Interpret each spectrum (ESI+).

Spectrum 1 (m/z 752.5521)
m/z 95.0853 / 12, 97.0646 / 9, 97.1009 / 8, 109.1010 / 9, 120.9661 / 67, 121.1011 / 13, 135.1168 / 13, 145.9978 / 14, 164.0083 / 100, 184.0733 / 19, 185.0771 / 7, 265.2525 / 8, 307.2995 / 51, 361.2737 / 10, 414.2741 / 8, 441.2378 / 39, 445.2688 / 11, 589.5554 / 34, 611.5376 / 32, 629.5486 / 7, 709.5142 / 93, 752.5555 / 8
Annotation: Best ion formula, uncertain: C41H80NNaO7P+. Likely class: Glycerophospholipids. Another ion of the same compound would help confirm this. (p = 0.86). Retention 3653 s.
Peak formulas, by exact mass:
m/z 95.0853 C7H11+
m/z 97.0646 C6H9O+
m/z 97.1009 C7H13+
m/z 109.1010 C8H13+
m/z 121.1011 C9H13+
m/z 135.1168 C10H15+
m/z 145.9978 C2H6NNaO3P+
m/z 164.0083 C2H8NNaO4P+
m/z 265.2525 C18H33O+
m/z 307.2995 C21H39O+
m/z 361.2737 C23H37O3+
m/z 414.2741 C20H42NNaO4P+
m/z 441.2378 C21H39NaO6P+
m/z 445.2688 C21H43NaO6P+
m/z 589.5554 C39H73O3+
m/z 611.5376 C39H72NaO3+
m/z 629.5486 C39H74NaO4+
m/z 709.5142 C39H75NaO7P+ (C2H5N lost)
m/z 752.5555 precursor

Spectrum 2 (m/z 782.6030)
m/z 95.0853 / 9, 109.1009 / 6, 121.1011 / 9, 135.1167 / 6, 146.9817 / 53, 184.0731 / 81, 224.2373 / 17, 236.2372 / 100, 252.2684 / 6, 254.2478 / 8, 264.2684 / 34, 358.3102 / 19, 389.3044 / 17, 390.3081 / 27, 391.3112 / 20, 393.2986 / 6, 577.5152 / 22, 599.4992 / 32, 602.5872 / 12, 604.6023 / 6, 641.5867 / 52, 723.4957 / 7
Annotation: Best ion formula, uncertain: C45H85NO7P+. Likely class: Glycerophospholipids. (p = 0.84). Retention 3658 s.
Peak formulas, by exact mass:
m/z 95.0853 C7H11+
m/z 109.1009 C8H13+
m/z 121.1011 C9H13+
m/z 135.1167 C10H15+
m/z 184.0731 C5H15NO4P+
m/z 224.2373 C15H30N+
m/z 236.2372 C16H30N+
m/z 252.2684 C17H34N+
m/z 254.2478 C16H32NO+
m/z 264.2684 C18H34N+
m/z 358.3102 C24H40NO+
m/z 389.3044 C25H41O3+
m/z 393.2986 C24H41O4+
m/z 602.5872 C40H76NO2+
m/z 604.6023 C40H78NO2+
m/z 641.5867 C43H77O3+

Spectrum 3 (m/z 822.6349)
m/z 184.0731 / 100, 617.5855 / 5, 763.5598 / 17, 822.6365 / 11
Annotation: Likely the lipid PC O-40:5 (C48H88NO7P, [M+H]+). A better scan would help confirm this. (p = 0.77). Retention 3665 s.
Peak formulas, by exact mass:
m/z 184.0731 C5H15NO4P+
m/z 617.5855 C41H77O3+
m/z 763.5598 C45H80O7P+ (C3H9N lost)
m/z 822.6365 precursor

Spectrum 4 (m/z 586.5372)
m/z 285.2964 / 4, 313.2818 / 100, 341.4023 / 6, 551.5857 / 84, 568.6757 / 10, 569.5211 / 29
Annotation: Best ion formula, uncertain: C35H72NO5+. A better scan would help confirm this. Some main peaks are unassigned, so the spectrum may be mixed. Retention 3671 s.

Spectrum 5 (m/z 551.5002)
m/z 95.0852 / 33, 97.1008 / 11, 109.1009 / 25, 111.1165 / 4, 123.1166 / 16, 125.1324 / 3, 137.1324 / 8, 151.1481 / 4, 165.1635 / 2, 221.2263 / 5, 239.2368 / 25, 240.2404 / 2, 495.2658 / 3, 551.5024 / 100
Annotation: Composition C35H67O4+; not identified further. Likely class: Glycerolipids. (p = 1.00). Retention 3671 s.
Peak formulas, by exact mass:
m/z 95.0852 C7H11+
m/z 97.1008 C7H13+
m/z 109.1009 C8H13+
m/z 111.1165 C8H15+
m/z 123.1166 C9H15+
m/z 125.1324 C9H17+
m/z 137.1324 C10H17+
m/z 151.1481 C11H19+
m/z 165.1635 C12H21+
m/z 221.2263 C16H29+
m/z 239.2368 C16H31O+
m/z 551.5024 precursor

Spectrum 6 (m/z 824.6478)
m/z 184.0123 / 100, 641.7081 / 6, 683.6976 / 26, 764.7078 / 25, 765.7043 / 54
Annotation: Best ion formula, uncertain: C48H91NO7P+. Retention 3672 s.

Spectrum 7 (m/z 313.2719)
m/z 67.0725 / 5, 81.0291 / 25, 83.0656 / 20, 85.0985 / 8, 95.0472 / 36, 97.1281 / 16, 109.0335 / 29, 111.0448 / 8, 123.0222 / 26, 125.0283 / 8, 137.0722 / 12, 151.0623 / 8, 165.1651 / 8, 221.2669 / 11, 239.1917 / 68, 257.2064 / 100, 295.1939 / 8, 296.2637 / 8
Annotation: Best ion formula, uncertain: C19H37O3+. A better scan would help confirm this. Some main peaks are unassigned, so the spectrum may be mixed. Retention 3673 s.

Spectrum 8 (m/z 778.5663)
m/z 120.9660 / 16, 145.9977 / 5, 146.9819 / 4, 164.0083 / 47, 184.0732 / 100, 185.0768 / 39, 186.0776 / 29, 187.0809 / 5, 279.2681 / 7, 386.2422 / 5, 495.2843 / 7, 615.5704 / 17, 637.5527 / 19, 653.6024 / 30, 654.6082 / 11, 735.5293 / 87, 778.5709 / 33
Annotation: Best ion formula, uncertain: C43H82NNaO7P+. Likely class: Glycerophospholipids. (p = 0.70). Retention 3677 s.
Peak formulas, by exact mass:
m/z 145.9977 C2H6NNaO3P+
m/z 146.9819 C2H5NaO4P+
m/z 164.0083 C2H8NNaO4P+
m/z 279.2681 C19H35O+
m/z 386.2422 C18H38NNaO4P+
m/z 495.2843 C25H45NaO6P+
m/z 735.5293 C41H77NaO7P+ (C2H5N lost)
m/z 778.5709 precursor

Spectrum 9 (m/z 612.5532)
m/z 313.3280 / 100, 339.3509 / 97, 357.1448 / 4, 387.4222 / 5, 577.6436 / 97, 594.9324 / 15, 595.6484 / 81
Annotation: Best ion formula, uncertain: C37H74NO5+. A better scan would help confirm this. Some main peaks are unassigned, so the spectrum may be mixed. Retention 3680 s.

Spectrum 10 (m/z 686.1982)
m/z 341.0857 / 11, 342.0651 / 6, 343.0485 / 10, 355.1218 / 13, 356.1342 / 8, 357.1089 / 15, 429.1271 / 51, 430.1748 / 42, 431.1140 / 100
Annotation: Reads as siloxane background ion. A better scan would help confirm this. (p = 0.93). Retention 3680 s.

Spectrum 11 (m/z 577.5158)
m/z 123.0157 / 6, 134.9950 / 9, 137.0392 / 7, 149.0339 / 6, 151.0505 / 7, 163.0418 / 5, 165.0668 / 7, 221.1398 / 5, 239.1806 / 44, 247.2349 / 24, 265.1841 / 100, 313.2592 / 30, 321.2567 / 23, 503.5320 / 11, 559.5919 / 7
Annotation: Best ion formula, uncertain: C37H69O4+. A better scan would help confirm this. Retention 3681 s.

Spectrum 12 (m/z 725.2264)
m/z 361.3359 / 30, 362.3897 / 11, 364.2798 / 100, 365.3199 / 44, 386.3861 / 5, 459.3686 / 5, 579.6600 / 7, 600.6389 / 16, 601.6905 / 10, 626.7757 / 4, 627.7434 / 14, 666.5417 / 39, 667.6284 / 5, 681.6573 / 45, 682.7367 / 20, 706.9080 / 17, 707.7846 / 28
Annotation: Best ion formula, uncertain: C33H41O18+. Some main peaks are unassigned, so the spectrum may be mixed. Retention 3683 s.

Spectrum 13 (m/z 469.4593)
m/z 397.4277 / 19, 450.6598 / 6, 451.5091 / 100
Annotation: Best ion formula, uncertain: C30H61O3+. A better scan would help confirm this. Some main peaks are unassigned, so the spectrum may be mixed. Retention 3685 s.

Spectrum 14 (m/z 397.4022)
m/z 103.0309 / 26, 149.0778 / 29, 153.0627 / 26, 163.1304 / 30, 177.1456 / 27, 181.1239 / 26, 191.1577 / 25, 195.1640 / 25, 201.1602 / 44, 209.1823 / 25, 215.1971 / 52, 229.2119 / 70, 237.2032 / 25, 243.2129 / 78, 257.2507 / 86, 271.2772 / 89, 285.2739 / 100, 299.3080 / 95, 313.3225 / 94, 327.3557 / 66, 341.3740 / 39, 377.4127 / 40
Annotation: Best ion formula, uncertain: C26H53O2+. A better scan would help confirm this. Some main peaks are unassigned, so the spectrum may be mixed. Retention 3687 s.

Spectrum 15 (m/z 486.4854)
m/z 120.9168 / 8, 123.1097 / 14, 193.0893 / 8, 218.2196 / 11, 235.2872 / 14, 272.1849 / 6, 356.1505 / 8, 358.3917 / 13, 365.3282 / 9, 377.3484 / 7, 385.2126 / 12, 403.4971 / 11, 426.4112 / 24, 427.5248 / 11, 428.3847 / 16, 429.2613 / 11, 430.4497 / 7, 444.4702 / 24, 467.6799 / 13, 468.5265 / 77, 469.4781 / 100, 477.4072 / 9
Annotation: Best ion formula, uncertain: C30H64NO3+. A better scan would help confirm this. Retention 3688 s.

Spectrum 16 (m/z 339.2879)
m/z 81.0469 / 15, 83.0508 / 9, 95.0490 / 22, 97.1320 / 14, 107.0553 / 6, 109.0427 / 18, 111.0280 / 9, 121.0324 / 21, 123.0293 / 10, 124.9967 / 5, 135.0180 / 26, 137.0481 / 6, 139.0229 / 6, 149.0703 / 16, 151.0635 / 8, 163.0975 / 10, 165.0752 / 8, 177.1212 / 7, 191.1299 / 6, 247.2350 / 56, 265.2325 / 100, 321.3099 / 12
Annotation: Best ion formula, uncertain: C21H39O3+. A better scan would help confirm this. Some main peaks are unassigned, so the spectrum may be mixed. Retention 3689 s.

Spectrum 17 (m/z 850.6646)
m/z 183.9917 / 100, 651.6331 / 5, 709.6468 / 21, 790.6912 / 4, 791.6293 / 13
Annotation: Best ion formula, uncertain: C50H93NO7P+. (p = 0.51). Retention 3692 s.
Peak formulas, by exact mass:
m/z 183.9917 C7H5O4P+•
m/z 709.6468 C48H85O3+
m/z 791.6293 C48H88O6P+ (C2H5NO lost)

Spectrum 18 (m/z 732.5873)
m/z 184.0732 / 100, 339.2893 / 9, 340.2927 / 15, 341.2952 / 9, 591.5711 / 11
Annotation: Best ion formula, uncertain: C41H83NO7P+. Likely class: Glycerophospholipids. (p = 0.81). Retention 3693 s.
Peak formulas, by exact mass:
m/z 184.0732 C5H15NO4P+
m/z 339.2893 C21H39O3+
m/z 591.5711 C39H75O3+

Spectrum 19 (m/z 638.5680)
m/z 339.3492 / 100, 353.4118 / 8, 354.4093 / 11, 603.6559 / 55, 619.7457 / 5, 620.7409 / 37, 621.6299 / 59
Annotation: Best ion formula, uncertain: C39H76NO5+. Some main peaks are unassigned, so the spectrum may be mixed. Retention 3698 s.

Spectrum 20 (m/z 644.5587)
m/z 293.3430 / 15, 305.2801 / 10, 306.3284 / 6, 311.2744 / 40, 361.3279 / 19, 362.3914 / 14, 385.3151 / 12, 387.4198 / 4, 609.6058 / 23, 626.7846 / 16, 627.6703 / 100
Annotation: Best ion formula, uncertain: C41H74NO4+. Another ion of the same compound would help confirm this. Retention 3699 s.

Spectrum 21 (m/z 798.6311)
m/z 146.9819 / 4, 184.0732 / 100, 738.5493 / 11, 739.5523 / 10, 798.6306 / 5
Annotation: A weak lead: PC O-38:3, C46H88NO7P, [M+H]+. A better scan would help confirm this. (p = 0.57). Retention 3699 s.
Peak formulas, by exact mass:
m/z 184.0732 C5H15NO4P+
m/z 798.6306 precursor

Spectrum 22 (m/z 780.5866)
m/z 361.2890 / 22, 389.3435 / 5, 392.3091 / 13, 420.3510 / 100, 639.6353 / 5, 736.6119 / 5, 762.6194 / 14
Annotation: Best ion formula, uncertain: C45H83NO7P+. Likely class: Glycerophospholipids. A better scan would help confirm this. (p = 0.71). Retention 3702 s.
Peak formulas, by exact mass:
m/z 361.2890 C27H37+

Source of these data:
Sample origin: Homo sapiens
MS platform: LTQ Orbitrap Velos
Study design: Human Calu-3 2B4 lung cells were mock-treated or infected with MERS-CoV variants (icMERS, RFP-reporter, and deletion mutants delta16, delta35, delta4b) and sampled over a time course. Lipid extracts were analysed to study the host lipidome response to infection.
This injection: method: lipidomics, positive mode; time: 7 hours; treatment: icMERS-CoV infection; material: Calu-3 2B4 cells
Data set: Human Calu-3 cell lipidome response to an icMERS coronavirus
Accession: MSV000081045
